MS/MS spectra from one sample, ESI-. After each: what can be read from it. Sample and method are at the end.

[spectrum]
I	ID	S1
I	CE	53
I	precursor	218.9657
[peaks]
#1 63.0447|13
#2 64.0477|11
#3 68.9959|100 [CF3-]
#4 91.9899|13
#5 92.9306|14
#6 108.9465|13
Call: [M+Cl]- of C3H2F6O2, probably 1,1,1,3,3,3-hexafluoropropane-2,2-diol, OC(O)(C(F)(F)F)C(F)(F)F. A better scan would help confirm this. RT 32.1 min.
Structure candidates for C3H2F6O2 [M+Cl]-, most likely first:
- 1,1,1,3,3,3-hexafluoropropane-2,2-diol, OC(O)(C(F)(F)F)C(F)(F)F (0.75)
- other (0.25)

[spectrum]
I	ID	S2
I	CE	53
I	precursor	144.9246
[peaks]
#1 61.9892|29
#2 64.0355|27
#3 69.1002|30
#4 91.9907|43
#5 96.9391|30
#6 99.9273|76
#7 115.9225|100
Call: Reads as inorganic or metal-containing ion. A better scan would help confirm this. The spectrum may be mixed. RT 32.3 min.

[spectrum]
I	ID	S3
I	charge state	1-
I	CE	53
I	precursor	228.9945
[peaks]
#1 68.9958|100 [CF3-]
#2 69.9992|32
#3 91.9909|9
#4 112.9871|14
#5 113.9903|14
#6 183.9930|6
Call: Ion formula C4H3F6O4-; adduct and structure open. Likely class: Organooxygen compounds. A better scan would help confirm this. RT 32.4 min.

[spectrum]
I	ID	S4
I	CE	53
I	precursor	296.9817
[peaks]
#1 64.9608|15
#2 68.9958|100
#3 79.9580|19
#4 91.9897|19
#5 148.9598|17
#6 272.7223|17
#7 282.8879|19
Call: Ion formula C5H4F6NaO6-; adduct and structure open. Another ion of the same compound would help confirm this. RT 32.1 min.

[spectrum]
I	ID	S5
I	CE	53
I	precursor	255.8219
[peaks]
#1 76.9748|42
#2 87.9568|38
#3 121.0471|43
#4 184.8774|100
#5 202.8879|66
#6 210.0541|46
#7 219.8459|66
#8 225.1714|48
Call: Reads as inorganic or metal-containing ion. RT 32.1 min.

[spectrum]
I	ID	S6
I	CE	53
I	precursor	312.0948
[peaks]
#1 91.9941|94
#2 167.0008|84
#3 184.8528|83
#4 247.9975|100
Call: Best ion formula, uncertain: C11H14N5O6-. A better scan would help confirm this. Some main peaks are unassigned, so the spectrum may be mixed. RT 32.4 min.

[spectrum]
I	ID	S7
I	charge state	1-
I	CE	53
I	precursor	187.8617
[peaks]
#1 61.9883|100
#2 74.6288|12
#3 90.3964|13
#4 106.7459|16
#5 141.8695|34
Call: Reads as inorganic or metal-containing ion. RT 32.3 min.

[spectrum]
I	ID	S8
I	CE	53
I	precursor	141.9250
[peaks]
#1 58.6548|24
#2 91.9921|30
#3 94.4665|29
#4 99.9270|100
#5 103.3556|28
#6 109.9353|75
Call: Reads as inorganic or metal-containing ion. A better scan would help confirm this. RT 32.2 min.

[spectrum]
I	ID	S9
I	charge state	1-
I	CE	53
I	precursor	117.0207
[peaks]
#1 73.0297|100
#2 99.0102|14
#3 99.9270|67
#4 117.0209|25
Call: Reads as inorganic or metal-containing ion. A better scan would help confirm this. RT 32.2 min.

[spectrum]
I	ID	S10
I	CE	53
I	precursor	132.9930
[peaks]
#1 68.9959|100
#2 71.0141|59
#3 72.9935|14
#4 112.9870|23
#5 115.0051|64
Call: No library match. Formula: undetermined. By mass alone: 71.0141 C3H3O2-. The spectrum may be mixed. RT 32.2 min.

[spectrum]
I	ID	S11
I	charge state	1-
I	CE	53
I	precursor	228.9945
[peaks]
#1 68.9959|100 [CF3-]
#2 112.9872|29
#3 182.9896|7 [C3HF6O2-]
Call: Best ion formula, uncertain: C4H3F6O4-. RT 32.4 min.

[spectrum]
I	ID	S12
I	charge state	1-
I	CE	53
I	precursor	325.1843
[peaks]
#1 63.0182|18
#2 79.9578|53
#3 91.0148|20
#4 91.9912|22
#5 119.0515|84
#6 161.0125|20
#7 183.0131|100 [C8H7O3S-]
#8 325.1865|59 [C18H29O3S- (precursor)]
Call: C18H29O3S-; most likely C18H30O3S as [M-H]-. No structure assigned. Likely class: Benzene and substituted derivatives. RT 32.3 min.
Structure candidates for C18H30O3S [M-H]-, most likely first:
- 4-dodecan-3-ylbenzenesulfonic acid, CCCCCCCCCC(CC)c1ccc(S(=O)(=O)O)cc1 (0.07)
- 4-dodecan-5-ylbenzenesulfonic acid, CCCCCCCC(CCCC)c1ccc(S(=O)(=O)O)cc1 (0.04)
- 4-dodecan-2-ylbenzenesulfonic acid, CCCCCCCCCCC(C)c1ccc(S(=O)(=O)O)cc1 (0.04)
- 4-dodecan-4-ylbenzenesulfonic acid, CCCCCCCCC(CCC)c1ccc(S(=O)(=O)O)cc1 (0.04)
- 4-dodecan-6-ylbenzenesulfonic acid, CCCCCCC(CCCCC)c1ccc(S(=O)(=O)O)cc1 (0.04)
- other (0.77)

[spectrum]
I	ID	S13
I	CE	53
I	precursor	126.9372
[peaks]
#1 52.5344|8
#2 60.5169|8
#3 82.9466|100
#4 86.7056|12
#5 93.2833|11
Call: Reads as inorganic or metal-containing ion. A better scan would help confirm this. RT 32.5 min.

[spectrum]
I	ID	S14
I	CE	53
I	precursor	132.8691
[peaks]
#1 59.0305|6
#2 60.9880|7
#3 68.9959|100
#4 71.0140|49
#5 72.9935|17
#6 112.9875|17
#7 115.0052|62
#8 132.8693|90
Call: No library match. Formula: undetermined. The spectrum may be mixed. RT 32.2 min.

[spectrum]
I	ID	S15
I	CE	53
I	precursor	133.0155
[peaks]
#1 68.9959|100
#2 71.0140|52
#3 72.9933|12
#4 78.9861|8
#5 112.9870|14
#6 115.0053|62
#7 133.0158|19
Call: Best ion formula, uncertain: C5HN4O-. A better scan would help confirm this. The spectrum may be mixed. RT 32.3 min.

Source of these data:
Organism or sample type: Mus musculus
Instrument: Thermo Q Exactive Orbitrap
Sample metadata: material: duodenum intestinal content; time: 4 h after injection; treatment: intracerebroventricular leptin; dose: 3 µg per mouse; treatment group: Leptin; sample source: Intestinal content
Dataset: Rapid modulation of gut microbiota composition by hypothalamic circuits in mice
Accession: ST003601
